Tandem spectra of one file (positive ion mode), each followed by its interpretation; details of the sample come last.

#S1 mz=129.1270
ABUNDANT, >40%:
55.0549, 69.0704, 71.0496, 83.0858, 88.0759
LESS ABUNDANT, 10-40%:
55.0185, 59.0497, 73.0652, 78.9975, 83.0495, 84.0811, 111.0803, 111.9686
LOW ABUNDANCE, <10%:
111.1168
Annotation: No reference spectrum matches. Formula: undetermined. Neutral losses: C2H6O to 83.0858, C4H8 to 73.0652. Low-mass fragments fit 111.1168 C8H15+, 84.0811 C5H10N+, 83.0858 C6H11+, 73.0652 C4H9O+, 71.0496 C4H7O+, 69.0704 C5H9+, 59.0497 C3H7O+, 55.0549 C4H7+. Observed at 0.6 min.

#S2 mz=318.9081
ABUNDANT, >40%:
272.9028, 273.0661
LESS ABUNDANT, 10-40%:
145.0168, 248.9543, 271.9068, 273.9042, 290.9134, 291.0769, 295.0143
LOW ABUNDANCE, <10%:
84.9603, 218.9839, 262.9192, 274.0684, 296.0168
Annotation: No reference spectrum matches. Formula: undetermined. Neutral losses: CO to 290.9134, CH2O2 to 272.9028. Observed at 1.1 min.

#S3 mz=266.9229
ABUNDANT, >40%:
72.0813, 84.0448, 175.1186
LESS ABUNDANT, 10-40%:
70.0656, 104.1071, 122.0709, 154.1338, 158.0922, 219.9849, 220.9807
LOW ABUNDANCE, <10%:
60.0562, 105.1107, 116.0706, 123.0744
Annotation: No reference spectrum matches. Formula: undetermined. Observed at 1.3 min.

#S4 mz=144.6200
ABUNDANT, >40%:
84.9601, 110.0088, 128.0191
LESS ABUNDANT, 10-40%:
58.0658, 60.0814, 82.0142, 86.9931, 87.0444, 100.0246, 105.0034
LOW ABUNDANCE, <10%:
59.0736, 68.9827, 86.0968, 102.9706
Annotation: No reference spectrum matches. Formula: undetermined. Observed at 1.3 min.

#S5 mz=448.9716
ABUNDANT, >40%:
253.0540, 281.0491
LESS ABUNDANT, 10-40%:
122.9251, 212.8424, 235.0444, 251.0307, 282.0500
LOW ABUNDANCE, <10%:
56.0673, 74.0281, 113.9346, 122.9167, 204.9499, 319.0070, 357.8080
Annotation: Reads as siloxane background ion. (p = 0.95). Observed at 1.3 min.

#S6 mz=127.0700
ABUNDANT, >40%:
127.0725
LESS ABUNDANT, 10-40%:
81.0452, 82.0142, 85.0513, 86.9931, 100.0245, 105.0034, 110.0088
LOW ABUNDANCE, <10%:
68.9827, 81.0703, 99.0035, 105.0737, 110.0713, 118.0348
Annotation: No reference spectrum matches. Formula: undetermined. Observed at 1.3 min.

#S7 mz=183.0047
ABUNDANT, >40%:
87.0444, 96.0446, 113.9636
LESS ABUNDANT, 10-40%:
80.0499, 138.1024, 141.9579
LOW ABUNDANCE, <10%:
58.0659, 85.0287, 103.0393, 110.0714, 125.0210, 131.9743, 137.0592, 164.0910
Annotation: Tentative composition C6H8KO4+. This ion alone may not settle the call. Much of the strong signal is not assigned to this ion. Observed at 1.4 min.

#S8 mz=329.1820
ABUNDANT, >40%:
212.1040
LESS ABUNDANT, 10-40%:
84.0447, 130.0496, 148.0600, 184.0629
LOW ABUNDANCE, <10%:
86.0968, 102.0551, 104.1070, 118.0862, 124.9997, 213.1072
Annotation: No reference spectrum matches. Formula: undetermined. Low-mass fragments fit 130.0496 C5H8NO3+, 104.1070 C5H14NO+, 102.0551 C4H8NO2+, 84.0447 C4H6NO+. Observed at 1.5 min.

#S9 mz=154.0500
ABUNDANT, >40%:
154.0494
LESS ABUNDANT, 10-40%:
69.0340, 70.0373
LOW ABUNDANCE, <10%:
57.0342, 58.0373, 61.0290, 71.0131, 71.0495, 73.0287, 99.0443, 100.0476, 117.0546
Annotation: Tentative composition C7H8NO3+. Possibly formed in the source. (p = 0.77). Observed at 1.6 min.
Annotated peaks: 57.0342 C3H5O+ | 61.0290 C2H5O2+ | 69.0340 C4H5O+ | 71.0131 C3H3O2+ | 71.0495 C4H7O+ | 73.0287 C3H5O2+ | 99.0443 C5H7O2+ | 154.0494 C7H8NO3+ (precursor)

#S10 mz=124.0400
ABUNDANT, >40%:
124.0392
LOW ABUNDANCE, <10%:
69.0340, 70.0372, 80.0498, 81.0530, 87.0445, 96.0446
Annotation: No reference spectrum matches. Formula: undetermined. Neutral losses: CO to 96.0446, CO2 to 80.0498. Low-mass fragments fit 96.0446 C5H6NO+, 80.0498 C5H6N+, 69.0340 C4H5O+. Observed at 1.6 min.

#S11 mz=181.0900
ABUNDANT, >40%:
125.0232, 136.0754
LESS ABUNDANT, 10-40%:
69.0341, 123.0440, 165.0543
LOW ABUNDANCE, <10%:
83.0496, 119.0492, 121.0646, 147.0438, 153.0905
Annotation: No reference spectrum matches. Formula: undetermined. Observed at 1.7 min.

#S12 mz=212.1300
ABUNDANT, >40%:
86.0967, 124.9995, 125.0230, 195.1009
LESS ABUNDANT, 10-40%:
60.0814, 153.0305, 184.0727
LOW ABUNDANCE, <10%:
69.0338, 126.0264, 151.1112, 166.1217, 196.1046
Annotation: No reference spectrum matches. Formula: undetermined. Low-mass fragments fit 86.0967 C5H12N+, 60.0814 C3H10N+. Observed at 1.7 min.

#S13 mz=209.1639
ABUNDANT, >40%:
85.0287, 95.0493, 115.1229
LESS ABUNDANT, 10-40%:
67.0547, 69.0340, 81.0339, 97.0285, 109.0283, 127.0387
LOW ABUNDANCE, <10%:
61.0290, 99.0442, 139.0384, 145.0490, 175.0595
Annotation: C12H21N2O+; most likely C12H20N2O as [M+H]+. No structure assigned. (p = 0.94). Observed at 1.7 min.
Chance of each structure for C12H20N2O [M+H]+: 1-[(2R,5S)-2,5-dimethylpiperazin-1-yl]hexa-2,4-dien-1-one, CC=CC=CC(=O)N1CC(C)NCC1C: 0.09 | 1-(2,6-dimethylpiperazin-1-yl)hexa-2,4-dien-1-one, CC=CC=CC(=O)N1C(C)CNCC1C: 0.08 | other: 0.83
Annotated peaks: 67.0547 C5H7+ | 69.0340 C4H5O+ | 81.0339 C5H5O+ | 95.0493 C6H7O+ | 115.1229 C6H15N2+

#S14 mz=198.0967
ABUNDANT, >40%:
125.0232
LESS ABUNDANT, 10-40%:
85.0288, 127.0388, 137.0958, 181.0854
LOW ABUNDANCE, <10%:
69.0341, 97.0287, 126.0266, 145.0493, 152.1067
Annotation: Tentative composition C6H16NO6+. Much of the strong signal is not assigned to this ion. Observed at 1.9 min.

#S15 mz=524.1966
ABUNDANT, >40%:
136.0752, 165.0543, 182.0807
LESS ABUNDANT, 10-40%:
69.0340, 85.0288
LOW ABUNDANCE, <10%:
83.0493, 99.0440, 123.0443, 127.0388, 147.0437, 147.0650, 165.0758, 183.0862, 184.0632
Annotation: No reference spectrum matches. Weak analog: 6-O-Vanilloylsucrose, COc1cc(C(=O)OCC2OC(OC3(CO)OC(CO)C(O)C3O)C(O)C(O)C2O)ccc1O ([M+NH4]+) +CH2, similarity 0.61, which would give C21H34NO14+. Formula: undetermined. Low-mass fragments fit 127.0388 C6H7O3+, 123.0443 C7H7O2+, 99.0440 C5H7O2+, 85.0288 C4H5O2+, 83.0493 C5H7O+, 69.0340 C4H5O+. Observed at 1.9 min.

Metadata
Organisms in the study include: Bacteria, Fungi
MS platform: Q Exactive Plus
Material: building material coupon swab
Setting: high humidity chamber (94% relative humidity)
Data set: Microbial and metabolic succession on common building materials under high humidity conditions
